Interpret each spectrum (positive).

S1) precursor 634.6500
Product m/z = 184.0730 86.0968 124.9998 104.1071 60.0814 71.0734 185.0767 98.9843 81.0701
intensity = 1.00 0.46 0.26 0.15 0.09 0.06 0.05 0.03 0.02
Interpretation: Likely inorganic or metal-containing ion. This scan alone may not settle the call. Eluted at 12.2 min.

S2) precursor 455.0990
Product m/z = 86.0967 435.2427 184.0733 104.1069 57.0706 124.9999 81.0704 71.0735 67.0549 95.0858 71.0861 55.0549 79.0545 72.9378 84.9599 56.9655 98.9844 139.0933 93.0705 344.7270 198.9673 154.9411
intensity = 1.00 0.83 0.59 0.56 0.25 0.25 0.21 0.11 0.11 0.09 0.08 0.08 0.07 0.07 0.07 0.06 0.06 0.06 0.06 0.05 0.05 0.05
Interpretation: Likely inorganic or metal-containing ion. This scan alone may not settle the call. Eluted at 12.2 min.

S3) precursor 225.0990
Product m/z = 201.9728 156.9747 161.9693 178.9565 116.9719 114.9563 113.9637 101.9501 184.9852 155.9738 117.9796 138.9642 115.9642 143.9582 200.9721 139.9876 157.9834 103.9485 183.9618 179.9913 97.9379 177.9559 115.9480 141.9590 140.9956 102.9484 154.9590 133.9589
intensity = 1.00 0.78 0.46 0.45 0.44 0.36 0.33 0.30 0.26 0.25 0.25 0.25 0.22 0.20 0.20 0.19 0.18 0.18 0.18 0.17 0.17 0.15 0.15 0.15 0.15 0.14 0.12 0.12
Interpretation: Likely inorganic or metal-containing ion. Eluted at 12.2 min.

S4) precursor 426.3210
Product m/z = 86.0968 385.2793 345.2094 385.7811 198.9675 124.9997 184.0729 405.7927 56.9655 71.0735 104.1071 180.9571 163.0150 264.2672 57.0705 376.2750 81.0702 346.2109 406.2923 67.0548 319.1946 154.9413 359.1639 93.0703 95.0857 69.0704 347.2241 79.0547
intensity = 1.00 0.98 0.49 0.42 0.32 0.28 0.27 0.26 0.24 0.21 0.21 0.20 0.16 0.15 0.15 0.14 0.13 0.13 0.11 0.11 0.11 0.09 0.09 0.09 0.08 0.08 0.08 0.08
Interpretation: Neutral losses: C6H10O5 to 264.2672. By mass alone: 104.1071 C5H14NO+, 95.0857 C7H11+, 93.0703 C7H9+, 86.0968 C5H12N+, 81.0702 C6H9+, 79.0547 C6H7+, 69.0704 C5H9+, 67.0548 C5H7+, 57.0705 C4H9+. Often a marker: 104.1071 (choline); isomers are possible. No confident formula. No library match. Eluted at 12.2 min.

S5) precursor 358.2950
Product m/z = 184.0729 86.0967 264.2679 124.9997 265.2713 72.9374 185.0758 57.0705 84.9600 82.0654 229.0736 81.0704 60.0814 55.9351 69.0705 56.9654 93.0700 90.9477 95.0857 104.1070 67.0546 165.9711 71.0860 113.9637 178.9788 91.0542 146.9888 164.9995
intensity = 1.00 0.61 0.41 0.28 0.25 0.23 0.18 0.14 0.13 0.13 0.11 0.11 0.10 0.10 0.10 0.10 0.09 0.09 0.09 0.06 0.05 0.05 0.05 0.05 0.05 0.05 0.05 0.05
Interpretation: By mass alone: 104.1070 C5H14NO+, 95.0857 C7H11+, 93.0700 C7H9+, 86.0967 C5H12N+, 82.0654 C5H8N+, 81.0704 C6H9+, 69.0705 C5H9+, 67.0546 C5H7+, 60.0814 C3H10N+, 57.0705 C4H9+. No confident formula. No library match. Eluted at 12.2 min.

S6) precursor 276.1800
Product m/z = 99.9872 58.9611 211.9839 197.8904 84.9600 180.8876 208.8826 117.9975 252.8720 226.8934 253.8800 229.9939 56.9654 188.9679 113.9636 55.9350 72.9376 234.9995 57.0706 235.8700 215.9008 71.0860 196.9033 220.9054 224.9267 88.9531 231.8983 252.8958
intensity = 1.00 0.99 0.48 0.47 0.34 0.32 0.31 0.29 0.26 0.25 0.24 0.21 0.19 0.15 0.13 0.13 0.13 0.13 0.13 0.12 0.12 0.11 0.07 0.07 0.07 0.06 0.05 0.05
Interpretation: Likely inorganic or metal-containing ion. Eluted at 12.2 min.

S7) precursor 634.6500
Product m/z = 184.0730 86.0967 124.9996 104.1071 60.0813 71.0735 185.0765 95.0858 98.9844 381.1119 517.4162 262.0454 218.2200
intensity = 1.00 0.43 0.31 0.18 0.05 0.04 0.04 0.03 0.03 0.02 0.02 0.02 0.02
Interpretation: Likely inorganic or metal-containing ion. This scan alone may not settle the call. Eluted at 12.2 min.

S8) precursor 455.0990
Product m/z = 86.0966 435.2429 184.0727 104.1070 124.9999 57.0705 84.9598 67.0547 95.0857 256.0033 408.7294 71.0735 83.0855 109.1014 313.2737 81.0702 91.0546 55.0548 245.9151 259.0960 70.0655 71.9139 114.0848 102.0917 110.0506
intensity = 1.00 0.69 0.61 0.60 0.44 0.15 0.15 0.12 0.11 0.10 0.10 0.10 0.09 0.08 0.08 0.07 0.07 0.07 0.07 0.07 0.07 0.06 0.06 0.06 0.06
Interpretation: Likely inorganic or metal-containing ion. This scan alone may not settle the call. Eluted at 12.2 min.

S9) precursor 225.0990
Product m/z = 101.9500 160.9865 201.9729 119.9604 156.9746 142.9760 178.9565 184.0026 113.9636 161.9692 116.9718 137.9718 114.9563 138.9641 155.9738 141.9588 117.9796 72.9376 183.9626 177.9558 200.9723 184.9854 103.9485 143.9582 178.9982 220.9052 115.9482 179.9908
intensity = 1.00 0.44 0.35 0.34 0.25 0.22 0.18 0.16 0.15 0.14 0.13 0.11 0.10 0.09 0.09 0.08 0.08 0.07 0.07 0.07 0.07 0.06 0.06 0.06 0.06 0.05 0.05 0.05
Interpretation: Likely inorganic or metal-containing ion. Eluted at 12.2 min.

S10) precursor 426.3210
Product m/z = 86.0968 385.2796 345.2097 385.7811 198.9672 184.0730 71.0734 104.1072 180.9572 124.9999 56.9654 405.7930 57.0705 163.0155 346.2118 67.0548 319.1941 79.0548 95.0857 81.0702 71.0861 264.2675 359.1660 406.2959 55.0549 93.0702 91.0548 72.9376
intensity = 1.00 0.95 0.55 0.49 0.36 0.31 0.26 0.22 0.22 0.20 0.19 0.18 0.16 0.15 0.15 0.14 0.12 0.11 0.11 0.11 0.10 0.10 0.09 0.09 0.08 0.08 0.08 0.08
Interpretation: Neutral losses: C6H10O5 to 264.2675. By mass alone: 104.1072 C5H14NO+, 95.0857 C7H11+, 93.0702 C7H9+, 91.0548 C7H7+, 86.0968 C5H12N+, 81.0702 C6H9+, 79.0548 C6H7+, 71.0861 C5H11+, 67.0548 C5H7+, 57.0705 C4H9+, 55.0549 C4H7+. Often a marker: 104.1072 (choline); isomers are possible. No confident formula. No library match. Eluted at 12.2 min.

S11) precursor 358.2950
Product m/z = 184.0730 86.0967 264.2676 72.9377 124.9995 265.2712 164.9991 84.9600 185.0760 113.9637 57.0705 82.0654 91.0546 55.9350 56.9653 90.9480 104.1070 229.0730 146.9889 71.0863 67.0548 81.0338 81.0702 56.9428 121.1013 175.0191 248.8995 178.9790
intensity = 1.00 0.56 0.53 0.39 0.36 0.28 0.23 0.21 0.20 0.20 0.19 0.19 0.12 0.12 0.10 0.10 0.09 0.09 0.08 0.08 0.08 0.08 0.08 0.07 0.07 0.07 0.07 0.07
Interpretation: By mass alone: 121.1013 C9H13+, 104.1070 C5H14NO+, 91.0546 C7H7+, 86.0967 C5H12N+, 82.0654 C5H8N+, 81.0702 C6H9+, 71.0863 C5H11+, 67.0548 C5H7+, 57.0705 C4H9+. No confident formula. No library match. Eluted at 12.2 min.

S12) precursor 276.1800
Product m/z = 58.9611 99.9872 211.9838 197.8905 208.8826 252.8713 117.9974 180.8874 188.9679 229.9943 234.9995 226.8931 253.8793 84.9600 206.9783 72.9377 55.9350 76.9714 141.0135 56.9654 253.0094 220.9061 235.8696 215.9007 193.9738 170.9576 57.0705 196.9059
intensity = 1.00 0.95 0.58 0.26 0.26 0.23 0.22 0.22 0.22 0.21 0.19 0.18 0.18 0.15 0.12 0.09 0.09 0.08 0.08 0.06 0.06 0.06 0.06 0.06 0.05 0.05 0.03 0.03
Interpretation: Likely inorganic or metal-containing ion. Eluted at 12.2 min.

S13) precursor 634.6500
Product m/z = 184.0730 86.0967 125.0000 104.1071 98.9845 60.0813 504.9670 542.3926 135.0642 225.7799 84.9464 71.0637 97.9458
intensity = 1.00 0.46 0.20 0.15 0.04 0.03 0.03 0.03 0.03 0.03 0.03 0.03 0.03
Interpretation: Likely inorganic or metal-containing ion. This scan alone may not settle the call. Eluted at 12.2 min.

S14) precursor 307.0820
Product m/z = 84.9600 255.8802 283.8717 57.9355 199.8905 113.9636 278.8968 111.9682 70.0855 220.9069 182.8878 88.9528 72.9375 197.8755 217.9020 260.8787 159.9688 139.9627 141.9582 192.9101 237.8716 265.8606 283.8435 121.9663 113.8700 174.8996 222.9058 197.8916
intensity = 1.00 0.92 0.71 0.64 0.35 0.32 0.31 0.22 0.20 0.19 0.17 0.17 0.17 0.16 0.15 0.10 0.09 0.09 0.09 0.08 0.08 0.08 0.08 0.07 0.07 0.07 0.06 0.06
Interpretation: Ion formula probably C16H11N4O3+. This spectrum alone may not be enough to confirm it. Some main peaks are unassigned, so the spectrum may be mixed. Eluted at 12.2 min.

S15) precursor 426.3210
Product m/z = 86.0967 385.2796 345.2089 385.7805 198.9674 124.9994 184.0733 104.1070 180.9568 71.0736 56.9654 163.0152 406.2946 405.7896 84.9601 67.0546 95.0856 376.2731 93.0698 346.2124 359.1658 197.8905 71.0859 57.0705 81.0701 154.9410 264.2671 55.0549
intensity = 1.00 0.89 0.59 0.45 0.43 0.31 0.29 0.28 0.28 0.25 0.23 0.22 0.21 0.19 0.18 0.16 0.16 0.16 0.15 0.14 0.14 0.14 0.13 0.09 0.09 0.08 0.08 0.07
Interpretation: By mass alone: 104.1070 C5H14NO+, 95.0856 C7H11+, 86.0967 C5H12N+, 81.0701 C6H9+, 71.0859 C5H11+, 67.0546 C5H7+, 57.0705 C4H9+, 55.0549 C4H7+. Often a marker: 104.1070 (choline); isomers are possible. No confident formula. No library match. Eluted at 12.2 min.

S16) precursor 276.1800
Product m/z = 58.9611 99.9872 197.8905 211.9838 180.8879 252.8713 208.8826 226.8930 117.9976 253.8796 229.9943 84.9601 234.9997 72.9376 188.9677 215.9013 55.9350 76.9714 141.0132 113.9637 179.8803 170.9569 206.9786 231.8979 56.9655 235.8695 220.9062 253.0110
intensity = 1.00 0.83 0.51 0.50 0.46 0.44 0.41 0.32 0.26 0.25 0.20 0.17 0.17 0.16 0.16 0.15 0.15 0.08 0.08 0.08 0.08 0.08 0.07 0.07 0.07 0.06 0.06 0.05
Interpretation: Likely inorganic or metal-containing ion. Eluted at 12.2 min.

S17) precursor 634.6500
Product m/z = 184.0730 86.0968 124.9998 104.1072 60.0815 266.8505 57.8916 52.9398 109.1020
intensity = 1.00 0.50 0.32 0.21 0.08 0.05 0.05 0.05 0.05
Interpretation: Likely inorganic or metal-containing ion. This scan alone may not settle the call. Eluted at 12.2 min.

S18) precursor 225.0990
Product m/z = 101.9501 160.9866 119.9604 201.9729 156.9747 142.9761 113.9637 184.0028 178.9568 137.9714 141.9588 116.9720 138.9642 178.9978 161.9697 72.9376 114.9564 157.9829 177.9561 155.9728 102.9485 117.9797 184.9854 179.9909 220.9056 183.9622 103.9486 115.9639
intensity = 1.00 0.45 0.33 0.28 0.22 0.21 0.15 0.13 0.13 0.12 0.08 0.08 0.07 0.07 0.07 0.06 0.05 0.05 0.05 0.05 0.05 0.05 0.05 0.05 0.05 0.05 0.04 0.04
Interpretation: Likely inorganic or metal-containing ion. Eluted at 12.2 min.

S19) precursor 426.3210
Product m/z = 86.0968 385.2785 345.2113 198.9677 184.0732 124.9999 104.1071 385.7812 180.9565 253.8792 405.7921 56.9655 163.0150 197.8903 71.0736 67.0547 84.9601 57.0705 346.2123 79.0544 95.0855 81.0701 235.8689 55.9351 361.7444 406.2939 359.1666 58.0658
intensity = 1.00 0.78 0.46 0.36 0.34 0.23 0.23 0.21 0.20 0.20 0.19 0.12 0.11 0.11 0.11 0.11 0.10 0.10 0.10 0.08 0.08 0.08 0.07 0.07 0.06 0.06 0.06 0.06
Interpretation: By mass alone: 104.1071 C5H14NO+, 95.0855 C7H11+, 86.0968 C5H12N+, 81.0701 C6H9+, 79.0544 C6H7+, 67.0547 C5H7+, 58.0658 C3H8N+, 57.0705 C4H9+. Often a marker: 104.1071 (choline); isomers are possible. No confident formula. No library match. Eluted at 12.3 min.

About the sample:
Organism or sample type: Papio
Mass spectrometer: Q Exactive
Study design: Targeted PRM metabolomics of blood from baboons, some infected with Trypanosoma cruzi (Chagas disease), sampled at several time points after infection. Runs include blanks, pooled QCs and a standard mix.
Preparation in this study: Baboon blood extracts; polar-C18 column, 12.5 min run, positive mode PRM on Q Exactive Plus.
Material: blood
Method: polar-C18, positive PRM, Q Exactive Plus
Study: Massive UTEP BB Pos PRM 04192019
